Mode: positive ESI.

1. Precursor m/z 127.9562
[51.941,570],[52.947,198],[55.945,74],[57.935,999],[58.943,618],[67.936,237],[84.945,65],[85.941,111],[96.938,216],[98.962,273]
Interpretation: Reads as inorganic or metal-containing ion.

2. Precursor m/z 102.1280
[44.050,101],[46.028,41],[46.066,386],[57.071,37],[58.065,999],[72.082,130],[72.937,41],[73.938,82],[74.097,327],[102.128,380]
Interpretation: [M+H]+ of C6H15N, probably Triethylamine, CCN(CC)CC.
Peak assignments: 102.128 = C6H16N+ (precursor) | 74.097 = C4H12N+ | 72.082 = C4H10N+ | 58.065 = C3H8N+ | 46.066 = C2H8N+ | 44.050 = C2H6N+
Ranked candidates for C6H15N [M+H]+: 80% Triethylamine, CCN(CC)CC | 20% other

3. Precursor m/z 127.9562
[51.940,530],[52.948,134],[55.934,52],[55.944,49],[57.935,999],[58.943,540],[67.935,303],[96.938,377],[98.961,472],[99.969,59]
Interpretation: Reads as inorganic or metal-containing ion.

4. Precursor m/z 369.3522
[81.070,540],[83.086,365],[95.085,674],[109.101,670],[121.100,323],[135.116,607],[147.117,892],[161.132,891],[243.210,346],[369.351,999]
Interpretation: [M+H-2H2O]+ of C27H48O2; a weak lead is 5-beta-cholestan-3-beta,6-beta-diol, CC(C)CCCC(C)C1CCC2C3CC(O)C4CC(O)CCC4(C)C3CCC12C or something close to it.
Peak assignments: 369.351 = C27H45+ (precursor) | 243.210 = C18H27+ | 161.132 = C12H17+ | 147.117 = C11H15+ | 135.116 = C10H15+ | 121.100 = C9H13+ | 109.101 = C8H13+ | 95.085 = C7H11+ | 83.086 = C6H11+ | 81.070 = C6H9+
Ranked candidates: 30% Cholesterol, CC(C)CCCC(C)C1CCC2C3CC=C4CC(O)CCC4(C)C3CCC12C as [M+H-H2O]+ | 5% 5-beta-cholestan-3-beta,6-beta-diol, CC(C)CCCC(C)C1CCC2C3CC(O)C4CC(O)CCC4(C)C3CCC12C as [M+H-2H2O]+ | 65% other

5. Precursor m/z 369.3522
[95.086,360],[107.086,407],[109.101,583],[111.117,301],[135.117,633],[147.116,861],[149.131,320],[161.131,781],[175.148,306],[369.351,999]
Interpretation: [M+H-2H2O]+ of C27H48O2; a weak lead is 5-beta-cholestan-3-beta,6-beta-diol, CC(C)CCCC(C)C1CCC2C3CC(O)C4CC(O)CCC4(C)C3CCC12C or something close to it. Class: Steroids and steroid derivatives.
Peak assignments: 369.351 = C27H45+ (precursor) | 175.148 = C13H19+ | 147.116 = C11H15+ | 135.117 = C10H15+ | 111.117 = C8H15+ | 109.101 = C8H13+ | 107.086 = C8H11+ | 95.086 = C7H11+
Ranked candidates: 30% Cholesterol, CC(C)CCCC(C)C1CCC2C3CC=C4CC(O)CCC4(C)C3CCC12C as [M+H-H2O]+ | 5% 5-beta-cholestan-3-beta,6-beta-diol, CC(C)CCCC(C)C1CCC2C3CC(O)C4CC(O)CCC4(C)C3CCC12C as [M+H-2H2O]+ | 65% other

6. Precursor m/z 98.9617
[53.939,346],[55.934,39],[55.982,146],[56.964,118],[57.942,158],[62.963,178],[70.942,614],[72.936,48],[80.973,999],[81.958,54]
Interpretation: Reads as inorganic or metal-containing ion.

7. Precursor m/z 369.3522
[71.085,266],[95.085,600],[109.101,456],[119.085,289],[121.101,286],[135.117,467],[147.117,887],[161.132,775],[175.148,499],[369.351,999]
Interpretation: [M+H-2H2O]+ of C27H48O2; a weak lead is 5-beta-cholestan-3-beta,6-beta-diol, CC(C)CCCC(C)C1CCC2C3CC(O)C4CC(O)CCC4(C)C3CCC12C or something close to it. Class: Steroids and steroid derivatives.
Peak assignments: 369.351 = C27H45+ (precursor) | 175.148 = C13H19+ | 161.132 = C12H17+ | 147.117 = C11H15+ | 135.117 = C10H15+ | 121.101 = C9H13+ | 119.085 = C9H11+ | 109.101 = C8H13+ | 95.085 = C7H11+ | 71.085 = C5H11+
Ranked candidates: 14% Cholestan-3-One, CC(C)CCCC(C)C1CCC2C3CCC4CC(=O)CCC4(C)C3CCC12C as [M+H-H2O]+ | 5% 5-beta-cholestan-3-beta,6-beta-diol, CC(C)CCCC(C)C1CCC2C3CC(O)C4CC(O)CCC4(C)C3CCC12C as [M+H-2H2O]+ | 5% CC(C)CCCC(C)C1CCC2C3CCC4CC(O)CC(O)C4(C)C3CCC12C as [M+H-2H2O]+ | 3% 5alpha-Hydroxycholesterol, CC(C)CCCC(C)C1CCC2C3CCC4(O)CC(O)CCC4(C)C3CCC12C as [M+H-2H2O]+ | 3% 5beta-cholestane-3alpha,7alpha-diol, CC(C)CCCC(C)C1CCC2C3C(O)CC4CC(O)CCC4(C)C3CCC12C as [M+H-2H2O]+ | 70% other

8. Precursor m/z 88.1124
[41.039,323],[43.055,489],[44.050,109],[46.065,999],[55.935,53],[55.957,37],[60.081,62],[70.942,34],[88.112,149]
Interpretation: C5H14N+; most likely C5H13N as [M+H]+. No structure assigned. Class: Organonitrogen compounds.
Peak assignments: 88.112 = C5H14N+ (precursor) | 60.081 = C3H10N+ | 46.065 = C2H8N+ | 44.050 = C2H6N+ | 43.055 = C3H7+ | 41.039 = C3H5+
Ranked candidates for C5H13N [M+H]+: 16% N-ethylpropan-1-amine, CCCNCC | 8% N,N-dimethylpropan-1-amine, CCCN(C)C | 4% N-ethylpropan-2-amine, CCNC(C)C | 3% methanidyl-methyl-propan-2-ylazanium, [CH2-][NH+](C)C(C)C | 69% other

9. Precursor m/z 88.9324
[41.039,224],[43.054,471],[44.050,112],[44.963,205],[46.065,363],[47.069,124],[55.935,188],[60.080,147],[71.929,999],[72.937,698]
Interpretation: Likely iron adduct ion: FeHO2+.

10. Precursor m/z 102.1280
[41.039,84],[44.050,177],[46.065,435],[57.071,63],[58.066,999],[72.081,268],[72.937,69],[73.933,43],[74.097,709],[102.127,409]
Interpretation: [M+H]+ of C6H15N, probably Triethylamine, CCN(CC)CC. Class: Organonitrogen compounds.
Peak assignments: 102.127 = C6H16N+ (precursor) | 74.097 = C4H12N+ | 72.081 = C4H10N+ | 58.066 = C3H8N+ | 57.071 = C4H9+ | 46.065 = C2H8N+ | 44.050 = C2H6N+ | 41.039 = C3H5+
Ranked candidates for C6H15N [M+H]+: 80% Triethylamine, CCN(CC)CC | 20% other

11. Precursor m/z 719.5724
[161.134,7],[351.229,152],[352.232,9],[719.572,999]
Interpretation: Likely the lipid CE 22:6 (C49H76O2, [M+Na]+).
Peak assignments: 719.572 = C49H76NaO2+ (precursor) | 351.229 = C22H32NaO2+

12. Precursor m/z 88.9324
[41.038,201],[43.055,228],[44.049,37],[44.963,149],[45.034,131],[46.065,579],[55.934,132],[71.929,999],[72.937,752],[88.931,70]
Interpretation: Likely iron adduct ion: FeHO2+.

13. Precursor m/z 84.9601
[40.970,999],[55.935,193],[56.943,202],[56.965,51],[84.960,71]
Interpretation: Reads as inorganic or metal-containing ion.

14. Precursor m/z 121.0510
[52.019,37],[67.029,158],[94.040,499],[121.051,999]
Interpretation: [M+H]+ of C5H4N4, probably Purine, c1ncc2nc[nH]c2n1.
Peak assignments: 121.051 = C5H5N4+ (precursor) | 94.040 = C4H4N3+ | 67.029 = C3H3N2+ | 52.019 = C3H2N+
Ranked candidates for C5H4N4 [M+H]+: 86% Purine, c1ncc2nc[nH]c2n1 | 14% other

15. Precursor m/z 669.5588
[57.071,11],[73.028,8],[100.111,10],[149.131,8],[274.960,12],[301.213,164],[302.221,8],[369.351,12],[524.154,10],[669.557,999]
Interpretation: A weak lead: CE 18:3, C45H74O2, [M+Na]+.
Peak assignments: 669.557 = C45H74NaO2+ (precursor) | 369.351 = C27H45+ | 301.213 = C18H30NaO2+ | 73.028 = C3H5O2+ | 57.071 = C4H9+

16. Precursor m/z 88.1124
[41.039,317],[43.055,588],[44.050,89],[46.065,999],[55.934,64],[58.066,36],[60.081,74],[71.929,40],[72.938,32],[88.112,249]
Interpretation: C5H14N+; most likely C5H13N as [M+H]+. No structure assigned. Class: Organonitrogen compounds.
Peak assignments: 88.112 = C5H14N+ (precursor) | 60.081 = C3H10N+ | 46.065 = C2H8N+ | 44.050 = C2H6N+ | 43.055 = C3H7+ | 41.039 = C3H5+
Ranked candidates for C5H13N [M+H]+: 16% N-ethylpropan-1-amine, CCCNCC | 8% N,N-dimethylpropan-1-amine, CCCN(C)C | 4% N-ethylpropan-2-amine, CCNC(C)C | 3% methanidyl-methyl-propan-2-ylazanium, [CH2-][NH+](C)C(C)C | 69% other

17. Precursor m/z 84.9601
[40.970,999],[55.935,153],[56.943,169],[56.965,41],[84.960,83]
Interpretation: Reads as inorganic or metal-containing ion.

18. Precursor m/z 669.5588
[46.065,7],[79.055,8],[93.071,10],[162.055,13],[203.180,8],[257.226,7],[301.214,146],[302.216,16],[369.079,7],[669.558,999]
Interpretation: Likely the lipid CE 18:3 (C45H74O2, [M+Na]+).
Peak assignments: 669.558 = C45H74NaO2+ (precursor) | 301.214 = C18H30NaO2+ | 257.226 = C19H29+ | 203.180 = C15H23+ | 79.055 = C6H7+

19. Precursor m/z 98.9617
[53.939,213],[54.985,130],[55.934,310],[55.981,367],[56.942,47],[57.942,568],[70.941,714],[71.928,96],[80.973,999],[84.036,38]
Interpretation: Reads as inorganic or metal-containing ion.

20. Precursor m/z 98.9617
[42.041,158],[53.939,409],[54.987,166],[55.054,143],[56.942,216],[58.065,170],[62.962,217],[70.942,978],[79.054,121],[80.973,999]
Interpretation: Neutral losses: CH3NO to 53.939.

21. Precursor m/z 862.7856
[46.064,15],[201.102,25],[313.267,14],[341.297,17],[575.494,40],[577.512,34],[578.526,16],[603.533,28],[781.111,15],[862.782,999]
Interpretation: Best ion formula, uncertain: C54H104NO6+.

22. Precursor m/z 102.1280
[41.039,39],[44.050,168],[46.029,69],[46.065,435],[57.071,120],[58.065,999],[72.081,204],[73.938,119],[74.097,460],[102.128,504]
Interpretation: [M+H]+ of C6H15N, probably Triethylamine, CCN(CC)CC. Class: Organonitrogen compounds.
Peak assignments: 102.128 = C6H16N+ (precursor) | 74.097 = C4H12N+ | 72.081 = C4H10N+ | 58.065 = C3H8N+ | 57.071 = C4H9+ | 46.065 = C2H8N+ | 44.050 = C2H6N+
Ranked candidates for C6H15N [M+H]+: 80% Triethylamine, CCN(CC)CC | 20% other

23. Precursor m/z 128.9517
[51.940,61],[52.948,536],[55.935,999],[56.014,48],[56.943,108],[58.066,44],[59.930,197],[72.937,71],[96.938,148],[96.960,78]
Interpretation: Reads as inorganic or metal-containing ion.

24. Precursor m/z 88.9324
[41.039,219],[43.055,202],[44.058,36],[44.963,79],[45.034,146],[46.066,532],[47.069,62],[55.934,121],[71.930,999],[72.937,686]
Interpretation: Likely iron adduct ion: FeHO2+.

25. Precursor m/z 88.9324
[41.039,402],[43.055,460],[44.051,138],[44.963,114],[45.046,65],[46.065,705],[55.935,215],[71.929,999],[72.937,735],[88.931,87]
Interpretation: Likely iron adduct ion: FeHO2+.

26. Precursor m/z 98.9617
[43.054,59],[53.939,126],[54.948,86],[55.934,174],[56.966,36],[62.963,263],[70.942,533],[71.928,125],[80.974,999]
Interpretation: Reads as inorganic or metal-containing ion.

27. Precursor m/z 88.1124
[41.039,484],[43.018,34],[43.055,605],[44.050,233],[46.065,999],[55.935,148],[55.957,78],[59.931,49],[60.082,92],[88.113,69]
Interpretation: C5H14N+; most likely C5H13N as [M+H]+. No structure assigned.
Peak assignments: 60.082 = C3H10N+ | 46.065 = C2H8N+ | 44.050 = C2H6N+ | 43.055 = C3H7+ | 41.039 = C3H5+
Ranked candidates for C5H13N [M+H]+: 16% N-ethylpropan-1-amine, CCCNCC | 8% N,N-dimethylpropan-1-amine, CCCN(C)C | 4% N-ethylpropan-2-amine, CCNC(C)C | 3% methanidyl-methyl-propan-2-ylazanium, [CH2-][NH+](C)C(C)C | 69% other

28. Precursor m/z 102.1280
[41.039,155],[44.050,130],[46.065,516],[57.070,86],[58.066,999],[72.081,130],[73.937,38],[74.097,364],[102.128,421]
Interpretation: [M+H]+ of C6H15N, probably Triethylamine, CCN(CC)CC. Class: Organonitrogen compounds.
Peak assignments: 102.128 = C6H16N+ (precursor) | 74.097 = C4H12N+ | 72.081 = C4H10N+ | 58.066 = C3H8N+ | 57.070 = C4H9+ | 46.065 = C2H8N+ | 44.050 = C2H6N+ | 41.039 = C3H5+
Ranked candidates for C6H15N [M+H]+: 80% Triethylamine, CCN(CC)CC | 20% other

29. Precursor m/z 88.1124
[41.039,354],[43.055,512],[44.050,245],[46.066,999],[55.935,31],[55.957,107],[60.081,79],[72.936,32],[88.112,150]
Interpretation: C5H14N+; most likely C5H13N as [M+H]+. No structure assigned. Class: Organonitrogen compounds.
Peak assignments: 88.112 = C5H14N+ (precursor) | 60.081 = C3H10N+ | 46.066 = C2H8N+ | 44.050 = C2H6N+ | 43.055 = C3H7+ | 41.039 = C3H5+
Ranked candidates for C5H13N [M+H]+: 16% N-ethylpropan-1-amine, CCCNCC | 8% N,N-dimethylpropan-1-amine, CCCN(C)C | 4% N-ethylpropan-2-amine, CCNC(C)C | 3% methanidyl-methyl-propan-2-ylazanium, [CH2-][NH+](C)C(C)C | 69% other

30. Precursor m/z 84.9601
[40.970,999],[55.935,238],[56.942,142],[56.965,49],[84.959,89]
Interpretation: Reads as inorganic or metal-containing ion.

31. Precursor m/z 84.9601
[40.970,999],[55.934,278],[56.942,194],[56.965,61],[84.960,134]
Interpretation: Reads as inorganic or metal-containing ion.

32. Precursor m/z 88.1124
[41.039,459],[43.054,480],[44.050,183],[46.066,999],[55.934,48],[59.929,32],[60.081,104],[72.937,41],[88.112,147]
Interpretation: C5H14N+; most likely C5H13N as [M+H]+. No structure assigned. Class: Organonitrogen compounds.
Peak assignments: 88.112 = C5H14N+ (precursor) | 60.081 = C3H10N+ | 46.066 = C2H8N+ | 44.050 = C2H6N+ | 43.054 = C3H7+ | 41.039 = C3H5+
Ranked candidates for C5H13N [M+H]+: 16% N-ethylpropan-1-amine, CCCNCC | 8% N,N-dimethylpropan-1-amine, CCCN(C)C | 4% N-ethylpropan-2-amine, CCNC(C)C | 3% methanidyl-methyl-propan-2-ylazanium, [CH2-][NH+](C)C(C)C | 69% other

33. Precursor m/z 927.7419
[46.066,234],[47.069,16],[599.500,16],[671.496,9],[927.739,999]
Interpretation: Best ion formula, uncertain: C59H100NaO6+. This spectrum alone may not be enough to confirm it.

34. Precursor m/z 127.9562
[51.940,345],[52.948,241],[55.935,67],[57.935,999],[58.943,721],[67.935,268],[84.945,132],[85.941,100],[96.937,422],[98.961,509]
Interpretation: Reads as inorganic or metal-containing ion.

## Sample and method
Organism: Homo sapiens
Mass spectrometer: 6545 Q-TOF LC/MS
Sample metadata: dose: 50 uL injection
Study: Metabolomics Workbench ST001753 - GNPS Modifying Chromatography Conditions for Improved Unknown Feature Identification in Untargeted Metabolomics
